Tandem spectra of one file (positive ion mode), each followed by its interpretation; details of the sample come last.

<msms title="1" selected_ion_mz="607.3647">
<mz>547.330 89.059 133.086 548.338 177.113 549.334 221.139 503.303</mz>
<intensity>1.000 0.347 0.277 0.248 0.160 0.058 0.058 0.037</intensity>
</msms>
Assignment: Low-mass fragments fit 133.086 C6H13O3+, 89.059 C4H9O2+. No confident formula. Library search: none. RT 173 s.

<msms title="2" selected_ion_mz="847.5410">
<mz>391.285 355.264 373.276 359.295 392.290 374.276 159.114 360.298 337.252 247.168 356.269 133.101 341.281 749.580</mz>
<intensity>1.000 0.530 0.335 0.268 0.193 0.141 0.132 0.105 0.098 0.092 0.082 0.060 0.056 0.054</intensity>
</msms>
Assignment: Low-mass fragments fit 133.101 C10H13+. No confident formula. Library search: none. RT 296 s.

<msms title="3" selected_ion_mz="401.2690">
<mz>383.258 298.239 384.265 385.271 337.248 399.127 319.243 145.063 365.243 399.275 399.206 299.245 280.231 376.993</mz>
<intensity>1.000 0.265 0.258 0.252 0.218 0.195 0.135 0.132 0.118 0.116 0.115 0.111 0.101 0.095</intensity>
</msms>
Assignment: C25H37O4+; most likely C25H36O4 as [M+H]+. No structure assigned. RT 319 s.

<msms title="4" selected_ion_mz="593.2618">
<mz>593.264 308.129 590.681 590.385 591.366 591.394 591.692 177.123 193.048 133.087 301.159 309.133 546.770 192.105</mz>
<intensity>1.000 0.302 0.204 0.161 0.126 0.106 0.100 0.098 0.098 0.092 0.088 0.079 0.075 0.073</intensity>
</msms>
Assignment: Composition C34H38N2NaO6+; not identified further. Another ion of the same compound would help confirm this. RT 360 s.

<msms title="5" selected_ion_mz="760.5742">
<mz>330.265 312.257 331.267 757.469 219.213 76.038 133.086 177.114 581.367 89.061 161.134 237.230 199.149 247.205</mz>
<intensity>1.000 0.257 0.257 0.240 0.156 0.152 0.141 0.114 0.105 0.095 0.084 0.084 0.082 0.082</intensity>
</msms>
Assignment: Low-mass fragments fit 133.086 C6H13O3+. No confident formula. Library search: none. RT 363 s.

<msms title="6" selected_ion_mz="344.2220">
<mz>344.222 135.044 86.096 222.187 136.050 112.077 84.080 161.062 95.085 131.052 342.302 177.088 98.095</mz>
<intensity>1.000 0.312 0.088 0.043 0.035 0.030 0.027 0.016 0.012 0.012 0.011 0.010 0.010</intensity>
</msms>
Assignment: Low-mass fragments fit 84.080 C5H10N+. Formula candidates: C21H30NO3+ (score 0.33, explains 29%). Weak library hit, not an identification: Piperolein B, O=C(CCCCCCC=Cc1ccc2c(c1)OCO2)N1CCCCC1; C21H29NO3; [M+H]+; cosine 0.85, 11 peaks. RT 370 s.

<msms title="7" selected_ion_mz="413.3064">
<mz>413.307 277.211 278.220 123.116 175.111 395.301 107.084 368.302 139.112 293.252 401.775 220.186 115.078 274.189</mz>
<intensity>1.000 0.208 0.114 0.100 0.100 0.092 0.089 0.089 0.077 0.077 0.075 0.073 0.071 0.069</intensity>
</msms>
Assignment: Tentative composition C27H41O3+. A better scan would help confirm this. RT 407 s.

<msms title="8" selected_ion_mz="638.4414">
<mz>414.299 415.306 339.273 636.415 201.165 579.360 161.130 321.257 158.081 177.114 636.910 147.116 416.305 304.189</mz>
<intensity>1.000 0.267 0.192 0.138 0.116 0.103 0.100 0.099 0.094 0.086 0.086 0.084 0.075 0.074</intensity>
<label>"C26H40NO3+" "C23H43O6+" "" "" "" "" "" "C24H33+" "C7H12NO3+" "" "" "" "" ""</label>
</msms>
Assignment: Tentative composition C39H60NO6+. (p = 0.55). RT 418 s.

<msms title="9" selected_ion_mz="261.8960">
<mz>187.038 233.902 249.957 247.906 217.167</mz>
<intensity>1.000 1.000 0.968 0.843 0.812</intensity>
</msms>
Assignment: Reads as inorganic or metal-containing ion. (p = 0.65). RT 619 s.

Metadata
Species: Homo sapiens
Acquired on: maXis
Study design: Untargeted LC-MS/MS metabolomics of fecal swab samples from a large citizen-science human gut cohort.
Clinical group: unhealthy (not otherwise specified)
Extract: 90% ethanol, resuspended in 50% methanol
Material: feces
Study: AmericanGut3K dataset
